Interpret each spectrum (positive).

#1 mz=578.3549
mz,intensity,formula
79.0545,22,C6H7+
81.0702,32,C6H9+
83.0495,100,C5H7O+
89.0597,17,C4H9O2+
93.0699,19,C7H9+
95.0856,19,C7H11+
99.0441,30,C5H7O2+
101.0600,85,C5H9O2+
107.0856,29,C8H11+
109.0647,33,C7H9O+
111.0444,17,C6H7O2+
123.0809,18,C8H11O+
125.0962,37,C8H13O+
543.3177,33,C28H47O10+ loss of H2O + NH3
Identity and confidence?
Best ion formula, uncertain: C28H52NO11+. Retention 293 s.

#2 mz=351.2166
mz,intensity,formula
81.0702,13,C6H9+
93.0701,18,C7H9+
95.0857,19,C7H11+
107.0858,15,C8H11+
119.0859,14,C9H11+
121.1014,13,C9H13+
123.0805,11,C8H11O+
133.1015,11,C10H13+
139.1120,12,C9H15O+
147.1169,11,C11H15+
151.1122,14,C10H15O+
163.1122,12,C11H15O+
181.1223,13,C11H17O2+
351.2148,100,precursor
Which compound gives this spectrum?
Best ion formula, uncertain: C18H32NaO5+. Retention 293 s.

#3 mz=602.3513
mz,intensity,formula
83.0858,11,C6H11+
97.1016,24,C7H13+
99.0443,9,C5H7O2+
107.0858,27,C8H11+
125.0964,52,C8H13O+
135.0807,18,C9H11O+
152.1073,10,C9H14NO+
153.0913,23,C9H13O2+
170.1179,100,C9H16NO2+
189.1125,23,C9H17O4+
227.1284,49,C12H19O4+
397.2240,13,C21H33O7+
414.2495,26,C21H36NO7+
415.2325,11,C21H35O8+
What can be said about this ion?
Best ion formula, uncertain: C30H52NO11+. Retention 294 s.

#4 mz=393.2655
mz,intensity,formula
93.0700,19,C7H9+
99.0442,46,C5H7O2+
107.0858,23,C8H11+
109.0650,32,C7H9O+
123.0806,22,C8H11O+
125.0962,30,C8H13O+
137.0962,20,C9H13O+
145.1014,17,C11H13+
163.1122,30,C11H15O+
187.1120,17,C13H15O+
205.1227,100,C13H17O2+
223.1331,62,C13H19O3+
375.2548,26,C23H35O4+ loss of H2O
393.2630,90,precursor
What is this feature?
Composition C23H37O5+; not identified further. This scan alone may not settle the call. Retention 295 s.

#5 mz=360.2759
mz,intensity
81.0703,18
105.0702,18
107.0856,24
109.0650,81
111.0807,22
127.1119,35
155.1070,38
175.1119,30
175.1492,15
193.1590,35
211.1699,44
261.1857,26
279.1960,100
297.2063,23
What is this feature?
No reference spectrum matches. Ranked ion formulas (unconfirmed): C19H38NO5+ (score 0.76, explains 100%). Assuming C19H38NO5+: fragment formulas: 297.2063 C17H29O4+, 279.1960 C17H27O3+, 261.1857 C17H25O2+, 211.1699 C13H23O2+, 193.1590 C13H21O+, 175.1492 C13H19+, 175.1119 C12H15O+, 155.1070 C9H15O2+, 127.1119 C8H15O+, 111.0807 C7H11O+, 109.0650 C7H9O+, 107.0856 C8H11+, 105.0702 C8H9+, 81.0703 C6H9+. Retention 295 s.

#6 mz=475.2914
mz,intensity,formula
81.0699,3,
93.0702,4,C7H9+
95.0860,4,
97.0650,12,C6H9O+
107.0856,6,C8H11+
109.0645,4,
109.1015,4,C8H13+
115.0756,100,C6H11O2+
119.0861,4,C9H11+
121.1010,3,
125.0962,5,C8H13O+
133.1016,4,
149.0962,4,C10H13O+
229.1427,5,
Annotation?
[M+H]+ of C24H42O9, probably CC1OC(OC2CCC(OC3CCC(OC4CCC(O)OC4C)OC3C)OC2C)CCC1O. Retention 295 s.
Structure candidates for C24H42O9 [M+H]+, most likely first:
  CC1OC(OC2CCC(OC3CCC(OC4CCC(O)OC4C)OC3C)OC2C)CCC1O, p=0.72
  none of these, p=0.28

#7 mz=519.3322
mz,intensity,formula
97.0651,5,C6H9O+
99.0443,3,C5H7O2+
107.0857,3,C8H11+
115.0756,38,C6H11O2+
125.0964,3,C8H13O+
141.0911,7,C8H13O2+
159.1019,22,C8H15O3+
251.1274,3,C14H19O4+
273.1693,4,C14H25O5+
291.1935,3,
403.2472,8,C24H35O5+
461.2892,4,C27H41O6+ loss of C3H6O
501.3245,4,
519.3317,100,precursor
Best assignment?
Best ion formula, uncertain: C30H47O7+. The call may need more than this one scan. Retention 296 s.

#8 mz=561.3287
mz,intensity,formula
83.0858,72,C6H11+
97.1014,73,C7H13+
111.0806,39,C7H11O+
125.0963,100,C8H13O+
175.0968,56,C8H15O4+
189.1124,86,C9H17O4+
213.1124,46,C11H17O4+
227.1281,77,C12H19O4+
245.1385,27,C12H21O5+
355.2122,38,C19H31O6+
373.2228,34,C19H33O7+
401.2173,28,C20H33O8+
525.3055,31,C28H45O9+ loss of 2 H2O
543.3183,29,C28H47O10+ loss of H2O
Best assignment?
Best ion formula, uncertain: C28H49O11+. Retention 296 s.

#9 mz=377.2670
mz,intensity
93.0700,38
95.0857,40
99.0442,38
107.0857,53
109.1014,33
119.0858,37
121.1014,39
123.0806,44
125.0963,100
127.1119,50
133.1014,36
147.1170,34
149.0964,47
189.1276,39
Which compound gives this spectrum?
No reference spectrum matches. Ranked ion formulas (unconfirmed): C21H38NaO4+ (score 0.23, explains 96%); C18H37N2O6+ (score 0.10, explains 96%). Small ions: 149.0964 C10H13O+, 147.1170 C11H15+, 133.1014 C10H13+, 127.1119 C8H15O+, 125.0963 C8H13O+, 123.0806 C8H11O+, 121.1014 C9H13+, 119.0858 C9H11+, 109.1014 C8H13+, 107.0857 C8H11+, 99.0442 C5H7O2+, 95.0857 C7H11+, 93.0700 C7H9+. Retention 297 s.

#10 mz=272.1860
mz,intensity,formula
100.0758,100,C5H10NO+
211.2064,7,
254.2482,13,
What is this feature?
Best ion formula, uncertain: C14H26NO4+. Retention 298 s.

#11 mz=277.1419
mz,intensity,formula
79.0545,33,C6H7+
81.0702,43,C6H9+
93.0700,69,C7H9+
95.0856,40,C7H11+
105.0701,23,C8H9+
107.0857,57,C8H11+
109.1014,28,C8H13+
119.0857,29,C9H11+
121.1013,49,C9H13+
133.1014,34,C10H13+
135.1169,39,C10H15+
147.1171,22,C11H15+
149.1327,35,C11H17+
277.1416,100,precursor
Identity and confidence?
Ion C14H22NaO4+, likely [M+Na]+ of C14H22O4; structure open. Retention 298 s.

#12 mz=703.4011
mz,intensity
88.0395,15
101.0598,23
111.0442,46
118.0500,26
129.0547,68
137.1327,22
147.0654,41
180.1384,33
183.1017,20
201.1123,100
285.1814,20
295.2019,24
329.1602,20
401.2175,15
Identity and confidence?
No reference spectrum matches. Ranked ion formulas (unconfirmed): C34H59N2O13+ (score 0.26, explains 100%). Small ions: 137.1327 C10H17+, 129.0547 C6H9O3+, 118.0500 C4H8NO3+, 111.0442 C6H7O2+, 101.0598 C5H9O2+, 88.0395 C3H6NO2+. Retention 298 s.

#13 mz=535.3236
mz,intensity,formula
97.0649,8,C6H9O+
114.0915,26,
115.0756,100,C6H11O2+
125.0962,3,
191.1040,3,
229.1437,6,C12H21O4+
435.2732,3,
535.3251,31,precursor
Which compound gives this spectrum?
Best ion formula, uncertain: C28H48NaO8+. This scan alone may not settle the call. Retention 299 s.

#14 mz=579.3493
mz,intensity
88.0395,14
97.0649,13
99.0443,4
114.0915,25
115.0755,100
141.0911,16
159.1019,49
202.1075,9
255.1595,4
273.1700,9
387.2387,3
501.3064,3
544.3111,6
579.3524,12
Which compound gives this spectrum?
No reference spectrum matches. Ranked ion formulas (unconfirmed): C27H51N2O11+ (score 0.23, explains 95%). Small ions: 159.1019 C8H15O3+, 141.0911 C8H13O2+, 115.0755 C6H11O2+, 114.0915 C6H12NO+, 97.0649 C6H9O+, 88.0395 C3H6NO2+. Retention 300 s.

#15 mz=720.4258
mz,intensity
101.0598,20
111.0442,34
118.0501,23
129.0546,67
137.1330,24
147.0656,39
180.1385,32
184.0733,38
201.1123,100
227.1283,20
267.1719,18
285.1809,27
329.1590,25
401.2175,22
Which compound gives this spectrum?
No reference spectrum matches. No formula scored well. Small ions: 147.0656 C6H11O4+, 137.1330 C10H17+, 129.0546 C6H9O3+, 118.0501 C4H8NO3+, 111.0442 C6H7O2+, 101.0598 C5H9O2+. Retention 300 s.

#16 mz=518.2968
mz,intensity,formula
97.0649,11,C6H9O+
114.0915,29,C6H12NO+
115.0755,100,C6H11O2+
229.1434,4,
What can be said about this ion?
Best ion formula, uncertain: C23H45NNaO10+. This ion alone may not settle the call. Retention 300 s.

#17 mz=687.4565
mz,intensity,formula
83.0858,63,C6H11+
88.0395,29,C3H6NO2+
101.0963,49,C6H13O+
106.0500,22,C3H8NO3+
118.0500,55,C4H8NO3+
119.1069,46,C6H15O2+
137.1327,69,C10H17+
162.1128,26,C7H16NO3+
180.1385,97,C11H18NO+
198.1491,20,C11H20NO2+
242.1754,39,C13H24NO3+
285.1814,100,C14H25N2O4+
341.2440,79,C18H33N2O4+
403.2810,44,C20H39N2O6+
Best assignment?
Ion C34H63N4O10+, likely [M+H]+ of C34H62N4O10; structure open. Retention 301 s.
Structure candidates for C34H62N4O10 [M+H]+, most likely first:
  CC1(C)CC(NC(=O)OCCCCCCOC(=O)NC2CC(C)(C)CC(C)(CNC(=O)OCCO)C2)CC(C)(CNC(=O)OCCO)C1 (in silico), p=0.15
  CC1(C)CC(NC(=O)OCCO)CC(C)(CNC(=O)OCCCCCCOC(=O)NCC2(C)CC(NC(=O)OCCO)CC(C)(C)C2)C1 (in silico), p=0.03
  none of these, p=0.82

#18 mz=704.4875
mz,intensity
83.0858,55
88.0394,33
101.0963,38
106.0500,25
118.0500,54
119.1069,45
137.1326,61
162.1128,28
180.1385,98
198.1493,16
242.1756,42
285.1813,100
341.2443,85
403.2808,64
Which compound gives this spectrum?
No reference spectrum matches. No formula scored well. Small ions: 162.1128 C7H16NO3+, 137.1326 C10H17+, 119.1069 C6H15O2+, 118.0500 C4H8NO3+, 106.0500 C3H8NO3+, 101.0963 C6H13O+, 88.0394 C3H6NO2+, 83.0858 C6H11+. Retention 301 s.

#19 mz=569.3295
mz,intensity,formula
79.0545,6,C6H7+
81.0701,6,C6H9+
83.0857,5,C6H11+
93.0702,5,C7H9+
97.1015,12,C7H13+
107.0854,10,C8H11+
125.0960,15,C8H13O+
133.1010,5,C10H13+
183.0996,7,C8H16NaO3+
211.0945,6,C9H16NaO4+
227.1277,6,C12H19O4+
381.2256,16,C19H34NaO6+
409.2192,16,C20H34NaO7+
569.3307,100,precursor
What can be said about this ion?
Best ion formula, uncertain: C28H50NaO10+. Retention 302 s.

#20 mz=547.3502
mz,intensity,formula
79.0545,16,C6H7+
83.0857,20,C6H11+
97.1014,67,C7H13+
107.0857,27,C8H11+
125.0963,100,C8H13O+
143.1068,18,C8H15O2+
153.0911,18,C9H13O2+
189.1123,67,C9H17O4+
227.1279,18,C12H19O4+
245.1385,15,C12H21O5+
359.2440,18,C19H35O6+
369.2283,24,C20H33O6+
387.2385,43,C20H35O7+
529.3391,15,C28H49O9+ loss of H2O
Which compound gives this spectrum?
Ion C28H51O10+, likely [M+H]+ of C28H50O10; structure open. Retention 302 s.

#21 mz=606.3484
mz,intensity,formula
83.0858,34,C6H11+
97.1014,39,C7H13+
125.0963,62,C8H13O+
153.0912,19,C9H13O2+
171.1019,16,C9H15O3+
175.0968,23,C8H15O4+
189.1124,53,C9H17O4+
213.1124,44,C11H17O4+
227.1282,100,C12H19O4+
383.2069,33,C20H31O7+
397.2230,21,C21H33O7+
401.2174,39,C20H33O8+
415.2334,20,C21H35O8+
553.3010,19,C29H45O10+ loss of 2 H2O + NH3
What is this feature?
Best ion formula, uncertain: C29H52NO12+. Retention 303 s.

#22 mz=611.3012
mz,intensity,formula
83.0855,3,C6H11+
97.1012,5,C7H13+
107.0853,3,C8H11+
111.0803,2,C7H11O+
125.0962,8,C8H13O+
189.1131,5,C9H17O4+
197.0789,8,C8H14NaO4+
211.0944,15,C9H16NaO4+
213.1124,5,C11H17O4+
227.1282,9,C12H19O4+
423.1980,20,C20H32NaO8+
437.2156,11,C21H34NaO8+
451.2312,2,C22H36NaO8+
611.3019,100,precursor
What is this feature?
Best ion formula, uncertain: C29H48NaO12+. Retention 303 s.

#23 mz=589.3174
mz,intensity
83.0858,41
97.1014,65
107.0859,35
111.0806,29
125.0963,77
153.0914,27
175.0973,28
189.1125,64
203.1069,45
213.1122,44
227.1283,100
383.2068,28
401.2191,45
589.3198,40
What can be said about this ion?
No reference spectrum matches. No formula scored well. Small ions: 125.0963 C8H13O+, 111.0806 C7H11O+, 107.0859 C8H11+, 97.1014 C7H13+, 83.0858 C6H11+. Retention 303 s.

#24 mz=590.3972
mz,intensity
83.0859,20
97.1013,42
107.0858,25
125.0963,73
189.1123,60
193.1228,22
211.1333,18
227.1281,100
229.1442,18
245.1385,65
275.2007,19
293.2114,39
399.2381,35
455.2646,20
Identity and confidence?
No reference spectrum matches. No formula scored well. Small ions: 125.0963 C8H13O+, 107.0858 C8H11+, 97.1013 C7H13+, 83.0859 C6H11+. Retention 304 s.

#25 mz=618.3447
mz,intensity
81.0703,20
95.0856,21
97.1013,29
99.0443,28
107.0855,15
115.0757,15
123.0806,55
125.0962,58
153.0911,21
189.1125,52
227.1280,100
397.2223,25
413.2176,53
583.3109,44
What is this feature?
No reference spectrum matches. No formula scored well. Small ions: 125.0962 C8H13O+, 123.0806 C8H11O+, 115.0757 C6H11O2+, 107.0855 C8H11+, 99.0443 C5H7O2+, 97.1013 C7H13+, 95.0856 C7H11+, 81.0703 C6H9+. Retention 307 s.

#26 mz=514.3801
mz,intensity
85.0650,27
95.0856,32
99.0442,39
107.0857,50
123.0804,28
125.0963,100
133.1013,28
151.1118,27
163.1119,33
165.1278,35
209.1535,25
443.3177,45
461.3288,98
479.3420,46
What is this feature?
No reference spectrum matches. No formula scored well. Precursor loses H2O + NH3 to 479.3420. Small ions: 165.1278 C11H17O+, 163.1119 C11H15O+, 151.1118 C10H15O+, 133.1013 C10H13+, 125.0963 C8H13O+, 107.0857 C8H11+, 99.0442 C5H7O2+, 95.0856 C7H11+, 85.0650 C5H9O+. Retention 307 s.

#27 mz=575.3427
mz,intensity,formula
83.0857,19,C6H11+
97.1013,72,C7H13+
107.0856,22,C8H11+
125.0963,100,C8H13O+
153.0912,18,C9H13O2+
171.1018,21,C9H15O3+
189.1123,88,C9H17O4+
227.1281,76,C12H19O4+
245.1386,17,C12H21O5+
369.2275,35,C20H33O6+
387.2382,38,C20H35O7+
415.2330,19,C21H35O8+
539.3214,20,C29H47O9+ loss of 2 H2O
557.3322,14,C29H49O10+ loss of H2O
Which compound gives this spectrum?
Best ion formula, uncertain: C29H51O11+. Retention 308 s.

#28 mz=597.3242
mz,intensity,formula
81.0698,2,C6H9+
83.0856,2,C6H11+
97.1013,6,C7H13+
107.0856,3,C8H11+
125.0963,10,C8H13O+
183.0997,6,C8H16NaO3+
189.1129,4,C9H17O4+
211.0943,12,C9H16NaO4+
227.1281,9,C12H19O4+
249.1107,2,C12H18NaO4+
387.2373,2,
409.2202,20,C20H34NaO7+
437.2148,9,C21H34NaO8+
597.3244,100,precursor
Annotation?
Best ion formula, uncertain: C29H50NaO11+. Retention 308 s.

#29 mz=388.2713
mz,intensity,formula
81.0703,8,C6H9+
83.0493,4,C5H7O+
83.0856,4,C6H11+
85.0650,3,
91.0544,32,C7H7+
93.0700,100,C7H9+
95.0493,14,C6H7O+
97.1013,4,C7H13+
101.0601,7,C5H9O2+
107.0855,4,
111.0807,16,C7H11O+
125.0961,5,C8H13O+
167.1069,3,
255.2520,4,
Best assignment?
Best ion formula, uncertain: C20H38NO6+. This scan alone may not settle the call. Retention 308 s.

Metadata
Species named by the depositors: Homo sapiens
Acquired on: Q Exactive
Setting: house
Extract: ethanol
Material: surface swab
Data set: Homechem LCMS data
